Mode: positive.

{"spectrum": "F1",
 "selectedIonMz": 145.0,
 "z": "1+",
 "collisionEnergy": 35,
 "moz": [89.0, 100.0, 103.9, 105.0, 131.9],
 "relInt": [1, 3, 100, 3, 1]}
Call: Reads as inorganic or metal-containing ion. Estimated probability 0.65. Elutes at 49.4 min.

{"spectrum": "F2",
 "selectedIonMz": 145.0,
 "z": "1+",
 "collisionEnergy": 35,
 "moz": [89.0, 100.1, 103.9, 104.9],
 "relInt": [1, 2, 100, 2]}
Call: Reads as inorganic or metal-containing ion. Estimated probability 0.65. Elutes at 49.5 min.

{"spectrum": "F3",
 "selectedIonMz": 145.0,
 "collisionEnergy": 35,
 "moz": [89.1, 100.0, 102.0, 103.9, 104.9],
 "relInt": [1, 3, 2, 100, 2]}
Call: Reads as inorganic or metal-containing ion. Estimated probability 0.65. Elutes at 49.6 min.

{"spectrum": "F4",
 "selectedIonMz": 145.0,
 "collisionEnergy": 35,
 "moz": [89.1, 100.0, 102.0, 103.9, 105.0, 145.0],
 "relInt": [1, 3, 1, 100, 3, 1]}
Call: Reads as inorganic or metal-containing ion. Estimated probability 0.65. Elutes at 49.7 min.

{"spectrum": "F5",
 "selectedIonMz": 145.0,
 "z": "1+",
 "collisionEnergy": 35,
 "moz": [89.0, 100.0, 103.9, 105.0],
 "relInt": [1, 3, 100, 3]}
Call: Reads as inorganic or metal-containing ion. Estimated probability 0.65. Elutes at 49.7 min.

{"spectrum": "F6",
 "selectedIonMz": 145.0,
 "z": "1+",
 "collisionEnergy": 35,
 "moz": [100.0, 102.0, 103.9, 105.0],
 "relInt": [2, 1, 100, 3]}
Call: Reads as inorganic or metal-containing ion. Estimated probability 0.65. Elutes at 49.8 min.

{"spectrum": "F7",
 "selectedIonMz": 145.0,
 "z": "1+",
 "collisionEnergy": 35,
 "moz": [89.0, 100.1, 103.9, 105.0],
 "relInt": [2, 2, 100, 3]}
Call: Reads as inorganic or metal-containing ion. Estimated probability 0.65. Elutes at 49.8 min.

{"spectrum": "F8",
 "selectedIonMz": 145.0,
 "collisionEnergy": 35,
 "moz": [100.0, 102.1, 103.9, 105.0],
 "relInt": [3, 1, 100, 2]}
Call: Reads as inorganic or metal-containing ion. Estimated probability 0.65. Elutes at 49.9 min.

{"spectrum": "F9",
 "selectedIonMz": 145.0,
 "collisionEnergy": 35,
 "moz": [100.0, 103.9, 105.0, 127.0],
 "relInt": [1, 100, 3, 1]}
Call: Reads as inorganic or metal-containing ion. Estimated probability 0.65. Elutes at 50.1 min.

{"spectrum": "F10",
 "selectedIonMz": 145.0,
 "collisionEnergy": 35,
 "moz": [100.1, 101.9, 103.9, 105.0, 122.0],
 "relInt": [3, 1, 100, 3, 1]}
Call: Reads as inorganic or metal-containing ion. Estimated probability 0.65. Elutes at 50.3 min.

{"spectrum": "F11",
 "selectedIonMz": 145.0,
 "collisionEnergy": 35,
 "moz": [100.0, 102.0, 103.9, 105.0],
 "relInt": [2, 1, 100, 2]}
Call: Reads as inorganic or metal-containing ion. Estimated probability 0.65. Elutes at 50.5 min.

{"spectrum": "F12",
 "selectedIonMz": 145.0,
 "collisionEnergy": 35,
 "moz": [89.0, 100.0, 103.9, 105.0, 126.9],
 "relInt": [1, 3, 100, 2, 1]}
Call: Reads as inorganic or metal-containing ion. Estimated probability 0.65. Elutes at 50.6 min.

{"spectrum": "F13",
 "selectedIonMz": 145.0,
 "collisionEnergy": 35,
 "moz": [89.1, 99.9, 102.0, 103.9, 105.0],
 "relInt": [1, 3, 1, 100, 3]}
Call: Reads as inorganic or metal-containing ion. Estimated probability 0.65. Elutes at 50.7 min.

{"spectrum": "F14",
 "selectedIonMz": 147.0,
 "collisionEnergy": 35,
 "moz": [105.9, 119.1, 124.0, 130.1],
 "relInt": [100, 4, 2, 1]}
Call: Reads as inorganic or metal-containing ion. Estimated probability 0.65. Elutes at 50.7 min.

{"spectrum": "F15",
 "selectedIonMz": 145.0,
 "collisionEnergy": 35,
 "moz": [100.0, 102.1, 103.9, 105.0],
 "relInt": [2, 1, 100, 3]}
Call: Reads as inorganic or metal-containing ion. Estimated probability 0.65. Elutes at 50.7 min.

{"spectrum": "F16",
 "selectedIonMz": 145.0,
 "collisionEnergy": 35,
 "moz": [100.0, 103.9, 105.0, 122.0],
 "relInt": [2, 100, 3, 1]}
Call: Reads as inorganic or metal-containing ion. Estimated probability 0.65. Elutes at 51.1 min.

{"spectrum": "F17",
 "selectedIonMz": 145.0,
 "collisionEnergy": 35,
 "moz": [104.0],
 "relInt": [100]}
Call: Reads as inorganic or metal-containing ion. A better scan would help confirm this. Estimated probability 0.78. Elutes at 51.9 min.

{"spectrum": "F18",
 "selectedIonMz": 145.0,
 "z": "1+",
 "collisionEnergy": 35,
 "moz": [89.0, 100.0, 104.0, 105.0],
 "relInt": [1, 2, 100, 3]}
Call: Reads as inorganic or metal-containing ion. A better scan would help confirm this. Estimated probability 0.78. Elutes at 52.2 min.

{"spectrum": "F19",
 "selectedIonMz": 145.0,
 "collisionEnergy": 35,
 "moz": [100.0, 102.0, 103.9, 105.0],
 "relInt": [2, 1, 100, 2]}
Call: Reads as inorganic or metal-containing ion. Estimated probability 0.65. Elutes at 52.4 min.

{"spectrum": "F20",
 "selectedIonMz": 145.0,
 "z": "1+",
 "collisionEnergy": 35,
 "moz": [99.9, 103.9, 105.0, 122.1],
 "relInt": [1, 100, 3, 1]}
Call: Reads as inorganic or metal-containing ion. Estimated probability 0.65. Elutes at 52.6 min.

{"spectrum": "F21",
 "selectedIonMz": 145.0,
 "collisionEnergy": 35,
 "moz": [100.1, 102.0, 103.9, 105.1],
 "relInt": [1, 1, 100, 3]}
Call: Reads as inorganic or metal-containing ion. Estimated probability 0.65. Elutes at 52.7 min.

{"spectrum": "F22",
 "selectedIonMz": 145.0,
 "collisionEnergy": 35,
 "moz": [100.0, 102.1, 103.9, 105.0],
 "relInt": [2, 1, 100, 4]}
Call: Reads as inorganic or metal-containing ion. Estimated probability 0.65. Elutes at 53.2 min.

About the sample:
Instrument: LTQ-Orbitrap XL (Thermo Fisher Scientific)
This injection: blank injection
Project: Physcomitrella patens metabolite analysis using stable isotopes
